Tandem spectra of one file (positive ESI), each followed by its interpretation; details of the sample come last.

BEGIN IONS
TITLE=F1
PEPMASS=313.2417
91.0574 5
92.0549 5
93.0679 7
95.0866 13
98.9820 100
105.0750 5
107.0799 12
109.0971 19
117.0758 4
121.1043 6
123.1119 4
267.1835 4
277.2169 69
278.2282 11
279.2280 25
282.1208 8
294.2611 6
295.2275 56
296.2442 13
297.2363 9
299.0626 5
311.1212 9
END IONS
Precursor loses H2O to 295.2275, 2 H2O to 277.2169. Small ions: 95.0866 C7H11+. RT 22.9 min.

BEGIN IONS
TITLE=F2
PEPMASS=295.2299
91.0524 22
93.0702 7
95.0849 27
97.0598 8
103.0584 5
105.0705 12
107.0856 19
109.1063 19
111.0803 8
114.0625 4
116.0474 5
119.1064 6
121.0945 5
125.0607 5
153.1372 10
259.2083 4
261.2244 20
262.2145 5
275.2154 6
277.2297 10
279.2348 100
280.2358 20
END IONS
Likely formula C18H30O3 ([M+H]+, ion C18H31O3+). Much of the strong signal is not assigned to this ion. RT 22.9 min.

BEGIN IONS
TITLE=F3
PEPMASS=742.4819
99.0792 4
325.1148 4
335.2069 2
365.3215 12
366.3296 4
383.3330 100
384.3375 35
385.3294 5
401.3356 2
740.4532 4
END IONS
Likely formula C39H64O12 ([M+NH4]+, ion C39H68NO12+). RT 23.0 min.
Structure candidates for C39H64O12 [M+NH4]+, most likely first: 1-Hydroxyvitamin D3 cellobioside, C=C1C(=CC=C2CCCC3(C)C2CCC3C(C)CCCC(C)C)CC(OC2OC(CO)C(OC3OC(CO)C(O)C(O)C3O)C(O)C2O)CC1O 0.24 | none of these 0.76

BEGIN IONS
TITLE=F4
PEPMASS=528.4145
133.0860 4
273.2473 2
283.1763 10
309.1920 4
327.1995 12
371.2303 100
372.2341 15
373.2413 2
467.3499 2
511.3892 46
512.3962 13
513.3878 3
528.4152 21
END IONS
No annotation. RT 23.3 min.

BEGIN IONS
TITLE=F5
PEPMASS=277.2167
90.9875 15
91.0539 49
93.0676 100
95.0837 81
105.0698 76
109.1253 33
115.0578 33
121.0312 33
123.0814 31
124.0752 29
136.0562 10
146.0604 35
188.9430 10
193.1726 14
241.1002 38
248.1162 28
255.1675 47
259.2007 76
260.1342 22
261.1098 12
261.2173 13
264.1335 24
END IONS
Tentative composition C18H29O2+. Possibly formed in the source. Much of the strong signal is not assigned to this ion. RT 23.4 min.

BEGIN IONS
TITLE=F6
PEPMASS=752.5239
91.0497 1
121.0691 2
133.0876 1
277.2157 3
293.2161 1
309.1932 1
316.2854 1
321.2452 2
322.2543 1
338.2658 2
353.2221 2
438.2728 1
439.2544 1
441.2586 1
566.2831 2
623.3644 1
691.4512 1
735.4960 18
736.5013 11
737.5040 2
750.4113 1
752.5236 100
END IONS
Precursor loses NH3 to 735.4960. RT 23.5 min.

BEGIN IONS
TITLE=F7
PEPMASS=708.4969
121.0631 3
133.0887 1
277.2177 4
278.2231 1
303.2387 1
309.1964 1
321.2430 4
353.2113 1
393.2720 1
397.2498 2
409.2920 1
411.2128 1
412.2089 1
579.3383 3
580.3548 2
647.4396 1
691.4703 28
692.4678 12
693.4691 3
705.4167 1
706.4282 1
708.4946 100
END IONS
Tentative composition C36H70NO12+. RT 23.5 min.

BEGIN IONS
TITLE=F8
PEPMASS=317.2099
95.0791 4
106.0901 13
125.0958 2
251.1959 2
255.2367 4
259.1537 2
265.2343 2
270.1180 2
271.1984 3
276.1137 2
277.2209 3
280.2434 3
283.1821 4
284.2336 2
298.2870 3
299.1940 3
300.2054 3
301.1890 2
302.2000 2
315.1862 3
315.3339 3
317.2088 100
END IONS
Composition C18H30NaO3+; not identified further. This ion alone may not settle the call. RT 23.6 min.

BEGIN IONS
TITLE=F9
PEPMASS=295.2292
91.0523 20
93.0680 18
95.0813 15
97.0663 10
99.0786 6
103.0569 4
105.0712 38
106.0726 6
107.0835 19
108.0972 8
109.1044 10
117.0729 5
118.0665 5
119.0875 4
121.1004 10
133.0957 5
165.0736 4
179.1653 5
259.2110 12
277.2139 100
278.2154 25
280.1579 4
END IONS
Fragment formulas: 121.1004 C9H13+, 105.0712 C8H9+. Likely formula C18H30O3 ([M+H]+, ion C18H31O3+). RT 23.6 min.

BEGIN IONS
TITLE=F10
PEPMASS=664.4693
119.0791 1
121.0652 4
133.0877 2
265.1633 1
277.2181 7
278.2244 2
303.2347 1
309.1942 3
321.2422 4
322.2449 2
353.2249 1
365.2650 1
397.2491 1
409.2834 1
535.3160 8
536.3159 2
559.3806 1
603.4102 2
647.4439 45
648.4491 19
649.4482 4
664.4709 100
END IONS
Tentative formulas, best first: C40H62N3O5+, score 0.09. RT 23.6 min.

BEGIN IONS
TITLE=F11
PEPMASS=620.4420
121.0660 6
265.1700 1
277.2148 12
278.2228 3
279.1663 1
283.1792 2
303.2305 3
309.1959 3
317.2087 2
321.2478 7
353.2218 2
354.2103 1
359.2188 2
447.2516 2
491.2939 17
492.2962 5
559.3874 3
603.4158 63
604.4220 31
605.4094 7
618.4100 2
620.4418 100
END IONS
Fragment formulas: 559.3874 C30H55O9+, 277.2148 C18H29O2+, 121.0660 C8H9O+. Tentative composition C32H62NO10+. RT 23.7 min.

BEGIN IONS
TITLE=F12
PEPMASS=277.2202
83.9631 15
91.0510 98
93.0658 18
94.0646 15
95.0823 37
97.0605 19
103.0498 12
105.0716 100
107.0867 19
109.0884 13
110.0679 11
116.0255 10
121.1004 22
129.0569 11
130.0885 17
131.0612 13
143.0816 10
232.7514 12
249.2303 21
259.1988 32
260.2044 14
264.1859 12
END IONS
No annotation. RT 23.7 min.

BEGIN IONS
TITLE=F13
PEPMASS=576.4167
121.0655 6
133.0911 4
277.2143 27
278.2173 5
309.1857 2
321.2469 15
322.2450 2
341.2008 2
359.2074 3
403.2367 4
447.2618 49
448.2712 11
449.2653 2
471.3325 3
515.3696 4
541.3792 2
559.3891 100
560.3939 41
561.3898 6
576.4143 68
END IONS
Precursor loses NH3 to 559.3891. Tentative composition C30H58NO9+. The call may need more than this one scan. RT 23.8 min.

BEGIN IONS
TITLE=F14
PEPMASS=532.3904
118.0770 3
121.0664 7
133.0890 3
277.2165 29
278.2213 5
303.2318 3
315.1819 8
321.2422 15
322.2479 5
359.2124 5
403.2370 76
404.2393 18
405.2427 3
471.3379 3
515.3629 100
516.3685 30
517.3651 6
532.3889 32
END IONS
Precursor loses NH3 to 515.3629. Composition C28H54NO8+; not identified further. RT 23.9 min.

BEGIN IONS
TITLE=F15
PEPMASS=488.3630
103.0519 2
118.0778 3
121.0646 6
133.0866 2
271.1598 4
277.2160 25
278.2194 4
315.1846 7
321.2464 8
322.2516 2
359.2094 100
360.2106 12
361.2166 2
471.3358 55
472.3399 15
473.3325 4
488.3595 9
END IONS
[M+NH4]+ of C26H46O7, probably CC(C)(C)CC(C)(C)c1ccc(OCCOCCOCCOCCOCCOCCO)cc1. RT 24.0 min.
Structure candidates for C26H46O7 [M+NH4]+, most likely first: CC(C)(C)CC(C)(C)c1ccc(OCCOCCOCCOCCOCCOCCO)cc1 0.73 | none of these 0.27

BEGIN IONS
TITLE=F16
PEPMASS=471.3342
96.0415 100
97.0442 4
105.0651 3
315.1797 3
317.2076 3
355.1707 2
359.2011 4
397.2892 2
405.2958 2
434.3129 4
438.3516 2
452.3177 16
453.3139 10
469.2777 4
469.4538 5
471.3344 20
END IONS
Tentative composition C26H47O7+. This ion alone may not settle the call. RT 24.0 min.

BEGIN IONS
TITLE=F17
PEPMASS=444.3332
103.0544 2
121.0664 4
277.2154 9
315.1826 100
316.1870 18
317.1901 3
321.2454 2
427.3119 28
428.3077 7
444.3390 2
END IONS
[M+NH4]+ of C24H42O6, probably CC(C)(C)CC(C)(C)c1ccc(OCCOCCOCCOCCOCCO)cc1. RT 24.0 min.
Structure candidates for C24H42O6 [M+NH4]+, most likely first: CC(C)(C)CC(C)(C)c1ccc(OCCOCCOCCOCCOCCO)cc1 0.74 | none of these 0.26

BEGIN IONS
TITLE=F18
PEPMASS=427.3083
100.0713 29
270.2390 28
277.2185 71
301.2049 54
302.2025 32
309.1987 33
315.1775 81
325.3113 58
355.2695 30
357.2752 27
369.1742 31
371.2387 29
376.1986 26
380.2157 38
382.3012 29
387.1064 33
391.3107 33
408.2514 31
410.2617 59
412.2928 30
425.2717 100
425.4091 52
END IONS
Composition C24H43O6+; not identified further. This ion alone may not settle the call. Much of the strong signal is not assigned to this ion. RT 24.0 min.

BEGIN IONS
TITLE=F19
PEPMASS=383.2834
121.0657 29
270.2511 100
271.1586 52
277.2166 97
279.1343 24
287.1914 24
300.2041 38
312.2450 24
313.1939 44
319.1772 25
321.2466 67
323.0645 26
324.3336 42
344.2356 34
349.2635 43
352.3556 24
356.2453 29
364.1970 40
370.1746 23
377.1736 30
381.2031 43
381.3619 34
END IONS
Small ions: 121.0657 C8H9O+. RT 24.0 min.

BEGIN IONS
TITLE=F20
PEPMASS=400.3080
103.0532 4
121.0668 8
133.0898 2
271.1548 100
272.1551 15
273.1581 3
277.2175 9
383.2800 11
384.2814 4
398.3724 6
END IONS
Precursor loses NH3 to 383.2800. Tentative formulas, best first: C22H42NO5+, score 0.64. The first would be C22H38O5 as [M+NH4]+. If C22H42NO5+: assigned ions: 383.2800 C22H39O5+, 271.1548 C14H23O5+. RT 24.1 min.

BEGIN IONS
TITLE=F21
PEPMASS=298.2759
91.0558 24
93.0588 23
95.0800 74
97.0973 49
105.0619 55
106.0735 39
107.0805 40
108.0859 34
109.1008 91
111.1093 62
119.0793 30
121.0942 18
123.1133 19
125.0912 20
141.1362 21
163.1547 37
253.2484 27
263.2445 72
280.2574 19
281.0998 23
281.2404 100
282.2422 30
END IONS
Tentative composition C18H36NO2+. Much of the strong signal is not assigned to this ion. RT 24.1 min.

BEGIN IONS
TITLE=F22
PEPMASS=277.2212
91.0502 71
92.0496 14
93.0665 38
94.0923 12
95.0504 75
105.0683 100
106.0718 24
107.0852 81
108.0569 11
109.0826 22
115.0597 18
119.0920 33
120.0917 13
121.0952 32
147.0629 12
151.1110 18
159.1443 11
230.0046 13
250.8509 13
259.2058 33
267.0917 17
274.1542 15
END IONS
Unknown. RT 24.3 min.

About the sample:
Acquired on: micrOTOF-Q II
Preparation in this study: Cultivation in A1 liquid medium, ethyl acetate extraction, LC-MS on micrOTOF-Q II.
Study design: Marine bacterial isolates were grown in A1 liquid medium and extracted with ethyl acetate for molecular networking. The runs cover different isolates plus a medium control.
Extract: ethyl acetate
Material: culture extract
Medium: A1 liquid medium
Run type: medium control
Project: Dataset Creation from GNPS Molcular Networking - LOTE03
